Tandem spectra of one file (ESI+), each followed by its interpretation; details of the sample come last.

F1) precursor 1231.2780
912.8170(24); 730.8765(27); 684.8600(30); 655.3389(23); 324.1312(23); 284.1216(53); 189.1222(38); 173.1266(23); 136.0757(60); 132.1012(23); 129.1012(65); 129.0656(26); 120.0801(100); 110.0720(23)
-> Fragments with one fitting formula: 120.0801 C8H10N+. Often a marker: 120.0801 (phenylalanine immonium); isomers are possible. RT 6.6 min.

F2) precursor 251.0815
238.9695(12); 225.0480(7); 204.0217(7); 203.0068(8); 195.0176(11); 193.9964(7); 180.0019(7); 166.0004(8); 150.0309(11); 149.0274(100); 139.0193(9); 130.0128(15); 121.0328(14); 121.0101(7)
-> Losses from the precursor: C4H8 to 195.0176. RT 6.8 min.

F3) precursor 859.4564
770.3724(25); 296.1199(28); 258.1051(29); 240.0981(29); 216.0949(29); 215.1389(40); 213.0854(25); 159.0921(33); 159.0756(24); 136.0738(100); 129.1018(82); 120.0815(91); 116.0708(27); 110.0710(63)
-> Fragments with one fitting formula: 120.0815 C8H10N+, 116.0708 C5H10NO2+. Often a marker: 120.0815 (phenylalanine immonium); isomers are possible. RT 6.9 min.

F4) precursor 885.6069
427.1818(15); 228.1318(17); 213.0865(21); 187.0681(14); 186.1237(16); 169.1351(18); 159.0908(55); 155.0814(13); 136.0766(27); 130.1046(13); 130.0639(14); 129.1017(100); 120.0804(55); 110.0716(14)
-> Fragments with one fitting formula: 136.0766 C8H10NO+, 120.0804 C8H10N+. Often a marker: 136.0766 (tyrosine immonium), 120.0804 (phenylalanine immonium); isomers are possible. RT 7.1 min.

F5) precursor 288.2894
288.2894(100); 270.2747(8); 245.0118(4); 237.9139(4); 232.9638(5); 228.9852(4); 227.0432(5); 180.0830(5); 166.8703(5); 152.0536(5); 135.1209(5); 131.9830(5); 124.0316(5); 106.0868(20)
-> Ion formula probably C17H38NO2+. RT 7.3 min.

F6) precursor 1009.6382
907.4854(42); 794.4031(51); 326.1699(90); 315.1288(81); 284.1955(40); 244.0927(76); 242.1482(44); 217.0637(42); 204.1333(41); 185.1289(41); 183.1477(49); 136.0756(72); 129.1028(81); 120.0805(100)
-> Fragments with one fitting formula: 129.1028 C6H13N2O+, 120.0805 C8H10N+. Often a marker: 120.0805 (phenylalanine immonium); isomers are possible. RT 7.4 min.

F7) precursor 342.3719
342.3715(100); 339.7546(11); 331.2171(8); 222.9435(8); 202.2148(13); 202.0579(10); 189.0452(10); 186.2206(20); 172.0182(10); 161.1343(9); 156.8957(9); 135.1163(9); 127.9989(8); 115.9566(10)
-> Ion formula probably C22H48NO+. RT 8.1 min.

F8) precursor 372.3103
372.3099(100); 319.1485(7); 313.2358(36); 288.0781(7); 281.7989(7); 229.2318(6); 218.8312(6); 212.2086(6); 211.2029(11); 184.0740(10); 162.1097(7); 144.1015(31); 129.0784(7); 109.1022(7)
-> The ion is C21H42NO4+. RT 8.4 min.

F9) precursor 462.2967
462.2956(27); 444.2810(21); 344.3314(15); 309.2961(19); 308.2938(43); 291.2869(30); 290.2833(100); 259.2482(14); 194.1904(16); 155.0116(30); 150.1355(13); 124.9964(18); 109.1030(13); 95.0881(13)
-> Ion formula probably C23H45NO6P+. RT 8.7 min.

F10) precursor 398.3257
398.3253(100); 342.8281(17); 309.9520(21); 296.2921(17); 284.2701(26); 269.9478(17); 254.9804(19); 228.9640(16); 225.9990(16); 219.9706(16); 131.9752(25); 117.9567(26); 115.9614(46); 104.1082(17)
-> Ion formula probably C23H44NO4+. This scan alone may not settle the call. Much of the strong signal is not assigned to this ion. RT 8.7 min.

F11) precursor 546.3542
546.3530(20) [C28H53NO7P+ (precursor)]; 544.3394(2); 529.3535(2); 528.3420(4) [C28H51NO6P+]; 485.2635(4); 363.2886(4); 339.2877(4); 258.1102(3); 185.0759(7); 184.0729(100) [C5H15NO4P+]; 163.1451(2); 146.9810(7); 124.9998(5) [C2H6O4P+]; 104.1064(13) [C5H14NO+]
-> A weak lead: LPC 20:3, C28H52NO7P, [M+H]+. RT 8.8 min.

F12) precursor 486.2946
460.2336(10); 444.2566(37); 443.2516(100) [C21H41NaO6P+]; 437.1751(11); 426.2477(12); 419.1686(11); 315.2791(13); 314.2751(18); 313.2714(81) [C19H37O3+]; 240.9435(11); 240.1853(11); 176.9903(30) [C3H7NaO5P+]; 136.9292(15); 118.9228(13)
-> A weak lead: LPE O-18:2, C23H46NO6P, [M+Na]+. RT 9.1 min.

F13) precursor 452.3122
452.3177(11); 434.3026(5) [C22H45NO5P+]; 378.2795(11); 337.8629(4); 303.8952(4); 299.3099(8); 298.3099(31) [C19H40NO+]; 281.3007(21); 280.2998(100) [C19H38N+]; 280.2028(4) [C13H31NO3P+]; 158.9991(4); 155.0110(6); 98.9829(5) [H4O4P+]; 98.0957(4) [C6H12N+]
-> Probably LPE O-17:1, C22H46NO6P, as [M+H]+. RT 9.2 min.

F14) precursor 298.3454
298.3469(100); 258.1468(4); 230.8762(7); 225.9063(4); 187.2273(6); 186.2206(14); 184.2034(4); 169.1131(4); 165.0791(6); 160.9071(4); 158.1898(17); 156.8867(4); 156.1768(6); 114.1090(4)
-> Ion formula probably C20H44N+. RT 9.3 min.

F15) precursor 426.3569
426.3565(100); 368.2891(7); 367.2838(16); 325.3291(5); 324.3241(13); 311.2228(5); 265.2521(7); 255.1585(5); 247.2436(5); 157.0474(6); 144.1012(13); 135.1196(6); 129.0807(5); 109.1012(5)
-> The ion is C25H48NO4+. RT 9.4 min.

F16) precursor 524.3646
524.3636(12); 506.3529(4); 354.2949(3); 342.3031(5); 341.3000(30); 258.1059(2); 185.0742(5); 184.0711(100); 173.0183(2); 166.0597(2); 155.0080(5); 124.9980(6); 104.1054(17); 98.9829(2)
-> Ion formula probably C26H53NO7P+. What was isolated is the M+2 isotope of that ion. RT 9.5 min.

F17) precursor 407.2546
307.1647(6) [C14H28O5P+]; 269.0822(6); 206.0786(6); 179.0149(6); 171.0327(6); 169.0244(100) [C4H10O5P+]; 137.0594(6) [C8H9O2+]; 136.1255(6); 131.0109(6) [CH8O5P+]; 128.9926(6); 125.0965(6) [C8H13O+]; 112.9992(60) [CH6O4P+]; 94.9876(12); 89.8749(6)
-> Ion formula probably C20H40O6P+. This ion alone may not settle the call. RT 9.7 min.

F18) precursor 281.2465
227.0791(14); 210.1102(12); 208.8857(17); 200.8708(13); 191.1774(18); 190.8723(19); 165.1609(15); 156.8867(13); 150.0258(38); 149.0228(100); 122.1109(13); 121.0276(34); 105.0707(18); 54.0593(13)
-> Ion formula probably C18H33O2+. Much of the strong signal is not assigned to this ion. RT 9.9 min.

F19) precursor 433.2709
367.7285(6); 341.2289(7); 309.1395(6); 278.9530(5); 273.1011(6); 267.0398(6); 213.0390(6); 184.1306(6); 173.0113(9); 169.0248(100) [C4H10O5P+]; 151.0150(6) [C4H8O4P+]; 149.1326(6) [C11H17+]; 127.9494(6); 112.9999(60) [CH6O4P+]
-> Ion formula probably C22H42O6P+. RT 10.0 min.
Candidates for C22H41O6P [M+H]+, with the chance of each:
  CCCCCCCCC=CCCCCCCCC(=O)OCC1COP(=O)(OC)O1 15%
  CCCCCCCCC=CCCCCCCCC(=O)OC1CP(=O)(O)OCC1O 5%
  not listed 80%

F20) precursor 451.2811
340.3330(4); 340.2904(17); 339.2881(98) [C21H39O3+]; 265.2544(6); 187.0363(15) [C4H12O6P+]; 170.0289(6); 169.0257(100) [C4H10O5P+]; 163.1464(4) [C12H19+]; 135.1159(13) [C10H15+]; 121.1005(7) [C9H13+]; 112.9995(57) [CH6O4P+]; 109.0999(11) [C8H13+]; 107.0831(4); 94.9907(4)
-> Tentatively CCCCCCCCC=CCCCCCCCC(=O)OCC(O)COP(=O)(O)OC or a related isomer (C22H43O7P, [M+H]+). Likely class: Glycerophospholipids. RT 10.0 min.
Candidates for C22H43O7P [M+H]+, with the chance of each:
  CCCCCCCCC=CCCCCCCCC(=O)OCC(O)COP(=O)(O)OC 51%
  CCCCCCCCC=CCCCCCCCC(=O)OC(CO)COP(=O)(O)OC 8%
  not listed 41%

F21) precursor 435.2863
308.1439(22); 252.0812(11); 251.0745(8); 239.0697(8); 238.0612(7); 237.0544(10); 224.0499(9); 196.0189(10); 188.0080(8); 179.9863(8); 171.0307(8); 170.0294(8); 169.0258(100) [C4H10O5P+]; 113.0002(65) [CH6O4P+]
-> Ion formula probably C22H44O6P+. This scan alone may not settle the call. RT 10.7 min.
Candidates, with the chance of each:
  (4-octadecanoyloxy-3-oxobutyl)phosphonic acid, CCCCCCCCCCCCCCCCCC(=O)OCC(=O)CCP(=O)(O)O as [M+H]+ 6%
  CCCCCCCCCCCCCCCCCC(=O)OCC(O)COP(=O)(O)OC as [M+H-H2O]+ 5%
  not listed 89%

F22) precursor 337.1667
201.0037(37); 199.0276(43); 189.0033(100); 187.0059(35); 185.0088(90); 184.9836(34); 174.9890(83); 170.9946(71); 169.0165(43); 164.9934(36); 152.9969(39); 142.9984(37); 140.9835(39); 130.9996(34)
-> Reads as metal adduct ion. RT 11.0 min.

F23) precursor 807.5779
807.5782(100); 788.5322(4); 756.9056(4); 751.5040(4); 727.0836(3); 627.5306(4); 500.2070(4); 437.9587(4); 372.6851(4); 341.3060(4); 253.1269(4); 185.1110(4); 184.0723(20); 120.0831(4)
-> Ion formula probably C46H81NO8P+. What was isolated is the M+1 isotope of that ion. RT 11.1 min.

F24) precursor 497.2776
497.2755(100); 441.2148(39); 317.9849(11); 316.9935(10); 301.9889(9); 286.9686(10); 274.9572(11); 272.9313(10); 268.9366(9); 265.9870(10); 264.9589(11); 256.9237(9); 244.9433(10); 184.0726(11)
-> The ion is C28H43NaO4P+. This ion alone may not settle the call. RT 11.4 min.

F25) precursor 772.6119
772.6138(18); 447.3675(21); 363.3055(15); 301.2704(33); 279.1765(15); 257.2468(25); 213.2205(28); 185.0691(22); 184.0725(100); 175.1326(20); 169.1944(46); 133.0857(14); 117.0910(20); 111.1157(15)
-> Fragments with one fitting formula: 169.1944 C12H25+, 111.1157 C8H15+. RT 11.7 min.

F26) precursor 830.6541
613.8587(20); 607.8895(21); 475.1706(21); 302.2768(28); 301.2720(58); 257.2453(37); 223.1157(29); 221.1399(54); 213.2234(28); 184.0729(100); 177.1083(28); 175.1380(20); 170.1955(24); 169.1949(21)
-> Fragments with one fitting formula: 169.1949 C12H25+. RT 12.0 min.

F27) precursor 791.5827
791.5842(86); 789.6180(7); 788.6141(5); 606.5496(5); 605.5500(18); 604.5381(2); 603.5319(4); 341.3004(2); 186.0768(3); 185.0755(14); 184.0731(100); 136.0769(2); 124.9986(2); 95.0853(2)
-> Ion formula probably C46H81NO7P+. What was isolated is the M+1 isotope of that ion. RT 12.1 min.

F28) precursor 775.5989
775.5984(85) [C42H84N2O8P+ (precursor)]; 633.5813(17); 632.5716(9) [C37H79NO4P+]; 591.5330(14); 521.2780(12); 349.0548(9); 342.3028(12); 339.2890(10); 252.2708(8); 191.1304(10); 186.0775(13); 185.0752(8); 184.0749(100) [C12H10NO+]; 99.0819(8)
-> Probably PC 34:2, C42H80NO8P, as [M+NH4]+. This scan alone may not settle the call. RT 12.9 min.

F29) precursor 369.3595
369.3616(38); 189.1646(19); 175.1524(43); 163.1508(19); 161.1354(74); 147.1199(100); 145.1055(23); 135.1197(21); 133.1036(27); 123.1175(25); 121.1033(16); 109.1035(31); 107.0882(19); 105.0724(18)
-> Fragments with one fitting formula: 123.1175 C9H15+. RT 13.4 min.

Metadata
Organism: Homo sapiens
Instrument: maXis
Study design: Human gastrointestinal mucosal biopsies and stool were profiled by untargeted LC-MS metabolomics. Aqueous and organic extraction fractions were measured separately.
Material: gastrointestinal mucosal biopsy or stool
Method: aqueous extract, maXis
Project: Human dataset
Tags: Human, Gastrointestinal tract
MassIVE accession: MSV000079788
